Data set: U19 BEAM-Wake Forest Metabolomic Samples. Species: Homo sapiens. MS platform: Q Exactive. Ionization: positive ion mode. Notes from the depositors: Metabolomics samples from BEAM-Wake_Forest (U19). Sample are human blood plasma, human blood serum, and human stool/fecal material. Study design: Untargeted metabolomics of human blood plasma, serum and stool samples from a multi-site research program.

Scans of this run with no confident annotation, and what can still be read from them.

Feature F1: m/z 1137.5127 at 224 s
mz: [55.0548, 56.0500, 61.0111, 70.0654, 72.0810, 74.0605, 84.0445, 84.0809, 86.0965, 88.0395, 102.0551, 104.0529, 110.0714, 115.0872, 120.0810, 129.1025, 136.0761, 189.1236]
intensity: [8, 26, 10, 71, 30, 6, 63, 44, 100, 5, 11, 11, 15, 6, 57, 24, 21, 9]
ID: By mass alone: 136.0761 C8H10NO+, 129.1025 C6H13N2O+, 120.0810 C8H10N+, 115.0872 C5H11N2O+, 110.0714 C5H8N3+, 102.0551 C4H8NO2+, 88.0395 C3H6NO2+, 86.0965 C5H12N+, 84.0809 C5H10N+, 84.0445 C4H6NO+, 74.0605 C3H8NO+, 72.0810 C4H10N+, 70.0654 C4H8N+, 56.0500 C3H6N+, 55.0548 C4H7+. Often a marker: 136.0761 (tyrosine immonium), 120.0810 (phenylalanine immonium), 110.0714 (histidine immonium); isomers are possible.

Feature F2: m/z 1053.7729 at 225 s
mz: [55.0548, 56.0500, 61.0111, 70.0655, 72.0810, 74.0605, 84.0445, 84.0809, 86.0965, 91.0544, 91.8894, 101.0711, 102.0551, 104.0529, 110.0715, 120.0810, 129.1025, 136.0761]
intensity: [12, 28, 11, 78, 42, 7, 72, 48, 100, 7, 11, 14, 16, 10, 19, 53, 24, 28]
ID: By mass alone: 136.0761 C8H10NO+, 129.1025 C6H13N2O+, 120.0810 C8H10N+, 110.0715 C5H8N3+, 102.0551 C4H8NO2+, 101.0711 C4H9N2O+, 91.0544 C7H7+, 86.0965 C5H12N+, 84.0809 C5H10N+, 84.0445 C4H6NO+, 74.0605 C3H8NO+, 72.0810 C4H10N+, 70.0655 C4H8N+, 56.0500 C3H6N+, 55.0548 C4H7+. Often a marker: 136.0761 (tyrosine immonium), 120.0810 (phenylalanine immonium), 110.0715 (histidine immonium); isomers are possible.

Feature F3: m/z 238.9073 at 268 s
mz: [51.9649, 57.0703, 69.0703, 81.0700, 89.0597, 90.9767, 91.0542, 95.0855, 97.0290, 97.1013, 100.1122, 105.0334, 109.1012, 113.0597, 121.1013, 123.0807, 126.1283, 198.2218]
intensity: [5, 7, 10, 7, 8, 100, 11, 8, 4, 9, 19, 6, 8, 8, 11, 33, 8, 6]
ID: Unknown.
